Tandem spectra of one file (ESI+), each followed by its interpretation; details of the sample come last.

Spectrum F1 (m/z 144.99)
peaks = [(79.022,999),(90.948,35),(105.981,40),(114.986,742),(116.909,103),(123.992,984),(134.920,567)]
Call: Reads as inorganic or metal-containing ion. A better scan would help confirm this. (p = 0.67). RT = 51 s

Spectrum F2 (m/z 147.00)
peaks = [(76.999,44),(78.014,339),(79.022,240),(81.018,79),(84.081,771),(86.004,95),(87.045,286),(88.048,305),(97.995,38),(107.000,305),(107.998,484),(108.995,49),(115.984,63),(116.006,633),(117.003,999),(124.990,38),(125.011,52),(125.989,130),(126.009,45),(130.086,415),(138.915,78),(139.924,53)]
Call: No formula scored well. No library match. RT = 51 s

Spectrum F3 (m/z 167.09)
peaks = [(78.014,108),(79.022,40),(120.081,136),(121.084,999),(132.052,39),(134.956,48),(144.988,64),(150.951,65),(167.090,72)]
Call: No formula scored well. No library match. RT = 51 s

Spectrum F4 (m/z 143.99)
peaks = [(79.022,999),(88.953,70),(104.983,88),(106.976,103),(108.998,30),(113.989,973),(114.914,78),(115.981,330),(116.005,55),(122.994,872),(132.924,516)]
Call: Reads as inorganic or metal-containing ion. A better scan would help confirm this. (p = 0.78). RT = 52 s

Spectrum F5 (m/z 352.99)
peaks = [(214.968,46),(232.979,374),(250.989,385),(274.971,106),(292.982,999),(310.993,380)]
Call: Reads as inorganic or metal-containing ion. (p = 0.65). RT = 52 s

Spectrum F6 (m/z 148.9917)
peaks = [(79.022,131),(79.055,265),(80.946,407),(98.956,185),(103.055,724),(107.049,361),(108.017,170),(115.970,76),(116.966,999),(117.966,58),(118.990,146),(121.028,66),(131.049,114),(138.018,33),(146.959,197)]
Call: Reads as inorganic or metal-containing ion. (p = 0.80). RT = 53 s

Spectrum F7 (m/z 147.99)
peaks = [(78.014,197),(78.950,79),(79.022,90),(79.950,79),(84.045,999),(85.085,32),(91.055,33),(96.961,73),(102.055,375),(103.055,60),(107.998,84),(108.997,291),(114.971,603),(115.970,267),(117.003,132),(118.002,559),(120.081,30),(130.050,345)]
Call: No formula scored well. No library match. RT = 53 s

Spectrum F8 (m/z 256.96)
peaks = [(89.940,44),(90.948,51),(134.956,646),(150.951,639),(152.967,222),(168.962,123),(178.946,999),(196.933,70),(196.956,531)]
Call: Reads as inorganic or metal-containing ion. (p = 0.80). RT = 59 s

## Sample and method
Acquired on: Q Exactive
Study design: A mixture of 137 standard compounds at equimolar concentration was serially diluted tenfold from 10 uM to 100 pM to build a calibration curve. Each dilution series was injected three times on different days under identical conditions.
Material: mixture of 137 standard compounds
Run type: standard
Method: Q Exactive
Dose: 10 uM
Project: 137 Standarts QE No Background
